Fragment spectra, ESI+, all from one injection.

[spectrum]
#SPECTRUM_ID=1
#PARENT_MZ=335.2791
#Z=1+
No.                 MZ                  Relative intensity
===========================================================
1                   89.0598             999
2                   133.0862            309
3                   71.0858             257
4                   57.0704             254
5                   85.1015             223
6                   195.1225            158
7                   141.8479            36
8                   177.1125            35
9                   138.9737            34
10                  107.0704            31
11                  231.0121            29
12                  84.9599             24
[M+H]+ of C18H38O5; a weak lead is 2-[2-[2-(2-decoxyethoxy)ethoxy]ethoxy]ethanol, CCCCCCCCCCOCCOCCOCCOCCO or something close to it. Likely class: Organooxygen compounds. RT 11.4 min.
Structure candidates for C18H38O5 [M+H]+, most likely first: 2-[2-[2-(2-decoxyethoxy)ethoxy]ethoxy]ethanol, CCCCCCCCCCOCCOCCOCCOCCO 70% | none of these 30%
Annotated peaks: 195.1225 = C8H19O5+ loss of C10H20 | 85.1015 = C6H13+ | 71.0858 = C5H11+ | 57.0704 = C4H9+

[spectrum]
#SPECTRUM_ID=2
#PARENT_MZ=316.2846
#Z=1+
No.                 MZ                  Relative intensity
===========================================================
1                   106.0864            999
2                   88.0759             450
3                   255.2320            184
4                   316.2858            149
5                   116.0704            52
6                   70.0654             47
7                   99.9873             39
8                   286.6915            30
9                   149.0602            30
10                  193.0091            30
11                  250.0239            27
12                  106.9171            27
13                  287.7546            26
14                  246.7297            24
Likely N,N-bis(2-hydroxyethyl)tetradecanamide, CCCCCCCCCCCCCC(=O)N(CCO)CCO or a close isomer (C18H37NO3, [M+H]+). Likely class: Fatty Acyls. RT 11.5 min.
Structure candidates for C18H37NO3 [M+H]+, most likely first: N,N-bis(2-hydroxyethyl)tetradecanamide, CCCCCCCCCCCCCC(=O)N(CCO)CCO 72% | none of these 28%
Annotated peaks: 316.2858 = C18H38NO3+ (precursor) | 255.2320 = C16H31O2+ loss of C2H7NO | 116.0704 = C5H10NO2+ | 106.0864 = C4H12NO2+ | 88.0759 = C4H10NO+ | 70.0654 = C4H8N+

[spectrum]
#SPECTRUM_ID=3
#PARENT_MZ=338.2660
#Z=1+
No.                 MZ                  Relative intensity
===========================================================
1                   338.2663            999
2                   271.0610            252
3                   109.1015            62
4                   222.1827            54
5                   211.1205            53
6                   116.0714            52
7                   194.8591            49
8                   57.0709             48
Composition C18H37NNaO3+; not identified further. Another ion of the same compound would help confirm this. RT 11.5 min.

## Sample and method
Instrument: Q-Exactive plus
Run details: run type: blank
Title: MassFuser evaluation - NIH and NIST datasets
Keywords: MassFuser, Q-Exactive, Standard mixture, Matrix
